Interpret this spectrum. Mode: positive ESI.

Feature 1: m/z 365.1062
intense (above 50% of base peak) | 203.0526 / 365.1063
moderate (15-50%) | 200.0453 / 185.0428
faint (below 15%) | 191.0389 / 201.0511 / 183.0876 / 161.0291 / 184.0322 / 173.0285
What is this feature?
Likely formula C12H22O11 ([M+Na]+, ion C12H22NaO11+). It comes off at 0.4 min.

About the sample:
Source given for the study: food metagenome
MS platform: maXis
This injection: material: apple sauce, organic; method: C18 RP-UHPLC, positive mode, Bruker maXis Impact; food type: Applesauce_stewed_apples_unsweetened; extract: ethanol; setting: food
Title: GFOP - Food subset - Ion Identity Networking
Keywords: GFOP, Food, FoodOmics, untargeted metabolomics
